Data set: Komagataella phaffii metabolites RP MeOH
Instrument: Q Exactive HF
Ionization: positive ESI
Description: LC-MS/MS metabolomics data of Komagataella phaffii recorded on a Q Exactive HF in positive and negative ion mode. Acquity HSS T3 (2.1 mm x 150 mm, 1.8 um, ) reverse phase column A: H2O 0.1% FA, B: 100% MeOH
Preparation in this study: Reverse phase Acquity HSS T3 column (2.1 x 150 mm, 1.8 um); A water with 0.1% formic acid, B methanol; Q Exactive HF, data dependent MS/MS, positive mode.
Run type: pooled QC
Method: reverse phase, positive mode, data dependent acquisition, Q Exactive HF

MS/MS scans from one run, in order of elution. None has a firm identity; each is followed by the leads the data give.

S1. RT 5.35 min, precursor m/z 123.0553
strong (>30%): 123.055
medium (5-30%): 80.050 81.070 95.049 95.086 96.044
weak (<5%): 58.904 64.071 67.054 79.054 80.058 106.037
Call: Precursor loses HCN to 96.044, HNCO to 80.050. Peaks explained: 96.044 C5H6NO+, 80.050 C5H6N+, 67.054 C5H7+. Likely formula C6H6N2O ([M+H]+, ion C6H7N2O+).

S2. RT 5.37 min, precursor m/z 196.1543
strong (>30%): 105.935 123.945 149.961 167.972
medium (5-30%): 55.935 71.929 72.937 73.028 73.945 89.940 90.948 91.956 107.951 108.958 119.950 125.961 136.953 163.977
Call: Likely inorganic or metal-containing ion.

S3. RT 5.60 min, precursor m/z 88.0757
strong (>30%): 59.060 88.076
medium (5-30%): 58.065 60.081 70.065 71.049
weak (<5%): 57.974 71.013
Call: Precursor loses H2O to 70.065, CO to 60.081, CH2O to 58.065. Fragments: 70.065 C4H8N+, 60.081 C3H10N+, 58.065 C3H8N+. Likely formula C4H9NO ([M+H]+, ion C4H10NO+).

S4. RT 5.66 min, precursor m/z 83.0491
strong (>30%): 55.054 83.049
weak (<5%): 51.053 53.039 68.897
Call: Precursor loses CO to 55.054. Assigned ions: 55.054 C4H7+, 53.039 C4H5+. Likely formula C5H6O ([M+H]+, ion C5H7O+).
Structure candidates for C5H6O [M+H]+, most likely first: 1-methylcycloprop-2-ene-1-carbaldehyde, CC1(C=O)C=C1 (0.13); 3-methylcyclopropene-1-carbaldehyde, CC1C=C1C=O (0.10); 2-methylcycloprop-2-ene-1-carbaldehyde, CC1=CC1C=O (0.04); 2-Methylfuran, Cc1ccco1 (0.03); something else (0.70)

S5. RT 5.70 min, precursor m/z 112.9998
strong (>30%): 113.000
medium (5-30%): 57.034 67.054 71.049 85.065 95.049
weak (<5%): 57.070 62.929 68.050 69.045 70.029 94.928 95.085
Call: No formula scored well. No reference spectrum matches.

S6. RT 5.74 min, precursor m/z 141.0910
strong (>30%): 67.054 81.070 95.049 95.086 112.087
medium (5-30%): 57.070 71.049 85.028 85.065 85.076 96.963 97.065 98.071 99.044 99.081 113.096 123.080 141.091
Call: Precursor loses C3H6 to 99.044, CH2O2 to 95.086, C2H6O to 95.049, C2H4O2 to 81.070. Main product ions: 95.086 C7H11+, 95.049 C6H7O+, 81.070 C6H9+, 67.054 C5H7+. Likely formula C8H12O2 ([M+H]+, ion C8H13O2+).

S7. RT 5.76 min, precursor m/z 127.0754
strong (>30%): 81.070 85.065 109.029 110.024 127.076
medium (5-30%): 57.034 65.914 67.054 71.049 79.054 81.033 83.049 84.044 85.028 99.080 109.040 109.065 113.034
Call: Precursor loses H2O to 109.065, CO to 99.080, C2H2O to 85.065, CH2O2 to 81.070. Fragments: 85.065 C5H9O+, 81.070 C6H9+. Likely formula C7H10O2 ([M+H]+, ion C7H11O2+).

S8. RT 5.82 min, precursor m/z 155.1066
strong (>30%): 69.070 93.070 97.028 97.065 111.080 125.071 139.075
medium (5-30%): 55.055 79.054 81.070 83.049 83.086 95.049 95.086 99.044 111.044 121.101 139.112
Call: Precursor loses C4H8 to 99.044, C2H4O2 to 95.086. Fragment formulas: 139.075 C8H11O2+, 111.080 C7H11O+, 97.065 C6H9O+, 97.028 C5H5O2+. Likely formula C9H14O2 ([M+H]+, ion C9H15O2+).

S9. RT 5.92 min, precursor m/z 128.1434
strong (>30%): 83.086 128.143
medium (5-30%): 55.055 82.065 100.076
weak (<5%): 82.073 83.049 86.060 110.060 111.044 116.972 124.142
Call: Precursor loses C2H7N to 83.086. Best ion formula, uncertain: C8H18N+. The call may need more than this one scan.

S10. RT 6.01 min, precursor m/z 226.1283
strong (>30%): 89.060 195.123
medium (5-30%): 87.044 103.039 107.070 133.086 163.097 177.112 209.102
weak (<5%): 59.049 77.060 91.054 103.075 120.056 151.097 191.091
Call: Main product ions: 209.102 C8H17O6+, 163.097 C7H15O4+, 133.086 C6H13O3+, 107.070 C4H11O3+, 103.039 C4H7O3+, 89.060 C4H9O2+. Best ion formula, uncertain: C8H20NO6+.

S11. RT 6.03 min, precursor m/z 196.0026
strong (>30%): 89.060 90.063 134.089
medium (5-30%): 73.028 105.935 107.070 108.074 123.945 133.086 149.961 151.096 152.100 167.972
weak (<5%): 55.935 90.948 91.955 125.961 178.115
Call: Likely inorganic or metal-containing ion. A better scan would help confirm this.

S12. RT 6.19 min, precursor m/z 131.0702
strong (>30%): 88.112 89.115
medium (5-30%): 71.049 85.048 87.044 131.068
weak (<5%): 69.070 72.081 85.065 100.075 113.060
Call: Best ion formula, uncertain: C6H11O3+. The call may need more than this one scan.

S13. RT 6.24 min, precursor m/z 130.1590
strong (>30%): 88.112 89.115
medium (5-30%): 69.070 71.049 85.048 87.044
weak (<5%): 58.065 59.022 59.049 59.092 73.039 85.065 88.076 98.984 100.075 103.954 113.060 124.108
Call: Precursor loses C3H6 to 88.112. Assigned ions: 88.112 C5H14N+, 69.070 C5H9+. Composition C8H20N+; not identified further. Much of the strong signal is not assigned to this ion.

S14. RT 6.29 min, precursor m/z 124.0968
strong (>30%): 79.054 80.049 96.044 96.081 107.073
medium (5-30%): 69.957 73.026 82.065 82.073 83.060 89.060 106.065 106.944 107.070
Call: Precursor loses NH3 to 107.070, H2O + NH3 to 89.060. Best ion formula, uncertain: C4H14NO3+. A better scan would help confirm this.

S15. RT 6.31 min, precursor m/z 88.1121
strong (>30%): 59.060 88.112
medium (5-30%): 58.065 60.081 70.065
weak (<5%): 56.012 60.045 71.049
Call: Precursor loses C2H4 to 60.081. Fragments: 60.081 C3H10N+, 58.065 C3H8N+. Likely formula C5H13N ([M+H]+, ion C5H14N+).

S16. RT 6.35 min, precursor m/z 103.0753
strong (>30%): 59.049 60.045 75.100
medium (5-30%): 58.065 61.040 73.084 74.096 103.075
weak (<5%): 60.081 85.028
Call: Composition C5H11O2+; not identified further. May be an in-source fragment.

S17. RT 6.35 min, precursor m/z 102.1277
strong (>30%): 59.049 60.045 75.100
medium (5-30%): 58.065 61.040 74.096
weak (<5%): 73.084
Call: Precursor loses C2H4 to 74.096. Fragments: 74.096 C4H12N+, 58.065 C3H8N+. Likely formula C6H15N ([M+H]+, ion C6H16N+). Much of the strong signal is not assigned to this ion.

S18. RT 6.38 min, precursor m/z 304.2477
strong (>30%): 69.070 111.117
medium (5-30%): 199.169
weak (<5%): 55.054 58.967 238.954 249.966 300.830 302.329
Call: Assigned ions: 111.117 C8H15+, 69.070 C5H9+. Likely 2,2,4-Trimethyl-1,3-pentadienol diisobutyrate, CC(C)C(=O)OCC(C)(C)C(OC(=O)C(C)C)C(C)C or a close isomer (C16H30O4, [M+NH4]+). Class: Carboxylic acids and derivatives.
Structure candidates for C16H30O4 [M+NH4]+, most likely first: 2,2,4-Trimethyl-1,3-pentadienol diisobutyrate, CC(C)C(=O)OCC(C)(C)C(OC(=O)C(C)C)C(C)C (0.45); something else (0.55)

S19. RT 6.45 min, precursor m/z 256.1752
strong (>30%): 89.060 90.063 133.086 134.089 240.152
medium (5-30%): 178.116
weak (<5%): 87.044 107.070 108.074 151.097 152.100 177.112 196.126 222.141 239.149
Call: Composition C10H26NO6+; not identified further. This ion alone may not settle the call. Much of the strong signal is not assigned to this ion.

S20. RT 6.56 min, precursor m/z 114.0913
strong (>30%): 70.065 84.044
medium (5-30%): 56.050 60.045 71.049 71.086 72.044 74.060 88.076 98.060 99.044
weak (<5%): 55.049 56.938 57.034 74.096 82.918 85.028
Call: Precursor loses C3H6 to 72.044. Peaks explained: 84.044 C4H6NO+, 70.065 C4H8N+. Likely formula C6H11NO ([M+H]+, ion C6H12NO+).

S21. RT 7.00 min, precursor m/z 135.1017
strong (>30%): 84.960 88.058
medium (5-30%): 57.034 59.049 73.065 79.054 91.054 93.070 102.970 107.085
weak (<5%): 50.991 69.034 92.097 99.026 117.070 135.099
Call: Fragment formulas: 73.065 C4H9O+, 69.034 C4H5O+, 59.049 C3H7O+, 57.034 C3H5O+. Likely formula C6H14O3 ([M+H]+, ion C6H15O3+). Much of the strong signal is not assigned to this ion.

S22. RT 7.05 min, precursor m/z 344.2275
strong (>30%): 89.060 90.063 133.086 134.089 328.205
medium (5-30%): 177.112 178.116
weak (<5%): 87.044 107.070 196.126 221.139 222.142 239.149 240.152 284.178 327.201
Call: Tentatively heptaethylene glycol, OCCOCCOCCOCCOCCOCCOCCO (C14H30O8, [M+NH4]+). This ion alone may not settle the call.

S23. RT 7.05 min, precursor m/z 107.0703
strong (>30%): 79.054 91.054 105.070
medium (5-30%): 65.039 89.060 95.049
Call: Precursor loses H2O to 89.060. Likely formula C4H10O3 ([M+H]+, ion C4H11O3+). Much of the strong signal is not assigned to this ion.

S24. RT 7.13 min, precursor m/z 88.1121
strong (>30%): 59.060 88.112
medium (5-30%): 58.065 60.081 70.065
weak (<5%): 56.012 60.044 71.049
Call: Precursor loses C2H4 to 60.081. Main product ions: 60.081 C3H10N+, 58.065 C3H8N+. Likely formula C5H13N ([M+H]+, ion C5H14N+).

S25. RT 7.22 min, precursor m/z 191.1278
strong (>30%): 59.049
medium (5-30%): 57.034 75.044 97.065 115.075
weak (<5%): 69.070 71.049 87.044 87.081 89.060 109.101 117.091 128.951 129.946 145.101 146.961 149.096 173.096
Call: Assigned ions: 115.075 C6H11O2+, 97.065 C6H9O+, 75.044 C3H7O2+, 59.049 C3H7O+, 57.034 C3H5O+. Likely formula C9H18O4 ([M+H]+, ion C9H19O4+).
